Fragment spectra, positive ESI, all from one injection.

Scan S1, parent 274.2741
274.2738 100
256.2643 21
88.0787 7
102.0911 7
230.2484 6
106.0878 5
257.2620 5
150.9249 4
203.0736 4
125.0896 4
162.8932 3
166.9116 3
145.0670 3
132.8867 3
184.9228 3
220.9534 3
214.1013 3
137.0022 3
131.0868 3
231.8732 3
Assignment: Likely formula C16H35NO2 ([M+H]+, ion C16H36NO2+). tR 318 s.

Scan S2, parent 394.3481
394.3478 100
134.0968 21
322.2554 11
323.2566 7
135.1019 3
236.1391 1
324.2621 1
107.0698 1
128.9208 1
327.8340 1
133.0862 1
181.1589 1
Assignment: Tentatively DODPA, CC(C)(C)CC(C)(C)c1ccc(Nc2ccc(C(C)(C)CC(C)(C)C)cc2)cc1 (C28H43N, [M+H]+). A better scan would help confirm this. tR 596 s.
Fragment ions: 134.0968 C9H12N+; 394.3478 C28H44N+ precursor
Ranked candidates for C28H43N [M+H]+: DODPA, CC(C)(C)CC(C)(C)c1ccc(Nc2ccc(C(C)(C)CC(C)(C)C)cc2)cc1 0.64; CCC(C)CC(C)(C)c1ccc(Nc2ccc(C(C)(C)CC(C)(C)C)cc2)cc1 0.04; not listed 0.32

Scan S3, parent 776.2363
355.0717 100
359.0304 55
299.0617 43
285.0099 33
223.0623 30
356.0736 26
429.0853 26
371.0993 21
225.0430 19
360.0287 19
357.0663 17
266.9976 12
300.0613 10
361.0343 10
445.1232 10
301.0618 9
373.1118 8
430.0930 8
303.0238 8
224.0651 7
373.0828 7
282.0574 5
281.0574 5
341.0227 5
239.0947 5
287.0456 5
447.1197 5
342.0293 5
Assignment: Likely siloxane background ion. tR 599 s.

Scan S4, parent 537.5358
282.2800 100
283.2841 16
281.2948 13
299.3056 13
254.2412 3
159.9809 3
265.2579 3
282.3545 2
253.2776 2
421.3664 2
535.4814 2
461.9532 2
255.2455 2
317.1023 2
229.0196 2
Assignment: Tentatively N-[2-(hexadecanoylamino)ethyl]hexadecanamide, CCCCCCCCCCCCCCCC(=O)NCCNC(=O)CCCCCCCCCCCCCCC or a related isomer (C34H68N2O2, [M+H]+). tR 674 s.
Fragment ions: 281.2948 C18H37N2+; 282.2800 C18H36NO+; 299.3056 C18H39N2O+
Ranked candidates for C34H68N2O2 [M+H]+: N-[2-(hexadecanoylamino)ethyl]hexadecanamide, CCCCCCCCCCCCCCCC(=O)NCCNC(=O)CCCCCCCCCCCCCCC 0.67; not listed 0.33

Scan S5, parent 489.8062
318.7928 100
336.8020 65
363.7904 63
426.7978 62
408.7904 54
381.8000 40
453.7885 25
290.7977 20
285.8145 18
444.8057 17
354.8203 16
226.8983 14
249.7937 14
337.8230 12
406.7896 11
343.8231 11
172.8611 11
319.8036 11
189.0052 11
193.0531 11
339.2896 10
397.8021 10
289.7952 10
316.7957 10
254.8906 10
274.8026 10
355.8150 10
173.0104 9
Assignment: Likely inorganic or metal-containing ion. tR 721 s.

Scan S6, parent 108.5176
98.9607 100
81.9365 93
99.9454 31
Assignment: Likely inorganic or metal-containing ion. tR 733 s.

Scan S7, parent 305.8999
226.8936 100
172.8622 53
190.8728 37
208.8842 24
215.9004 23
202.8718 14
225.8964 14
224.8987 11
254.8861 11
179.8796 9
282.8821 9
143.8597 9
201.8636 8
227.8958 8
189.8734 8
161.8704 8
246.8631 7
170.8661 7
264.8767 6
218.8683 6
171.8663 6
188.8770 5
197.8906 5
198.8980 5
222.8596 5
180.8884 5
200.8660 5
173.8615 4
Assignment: Likely inorganic or metal-containing ion. tR 740 s.

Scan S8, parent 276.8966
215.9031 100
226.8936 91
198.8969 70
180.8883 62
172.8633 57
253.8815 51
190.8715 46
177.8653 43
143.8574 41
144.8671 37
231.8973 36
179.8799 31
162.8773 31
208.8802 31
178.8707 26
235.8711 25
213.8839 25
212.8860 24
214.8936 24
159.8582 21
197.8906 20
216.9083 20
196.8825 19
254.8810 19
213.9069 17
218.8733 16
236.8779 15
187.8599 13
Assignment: Likely inorganic or metal-containing ion. tR 744 s.

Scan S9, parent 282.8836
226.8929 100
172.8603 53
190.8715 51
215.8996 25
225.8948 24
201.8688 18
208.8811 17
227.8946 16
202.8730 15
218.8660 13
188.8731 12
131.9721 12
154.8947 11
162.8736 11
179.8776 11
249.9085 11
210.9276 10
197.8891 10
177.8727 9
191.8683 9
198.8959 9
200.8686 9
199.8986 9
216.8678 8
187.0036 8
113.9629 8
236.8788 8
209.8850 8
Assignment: Likely inorganic or metal-containing ion. tR 744 s.

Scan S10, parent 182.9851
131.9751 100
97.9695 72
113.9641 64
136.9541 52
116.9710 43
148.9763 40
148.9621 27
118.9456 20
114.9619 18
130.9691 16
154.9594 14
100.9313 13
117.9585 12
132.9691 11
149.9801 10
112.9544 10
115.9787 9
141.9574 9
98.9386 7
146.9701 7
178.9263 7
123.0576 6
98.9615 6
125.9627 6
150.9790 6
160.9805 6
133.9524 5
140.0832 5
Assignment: Likely inorganic or metal-containing ion. tR 745 s.

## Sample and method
Acquired on: maXis
Run details: blank injection
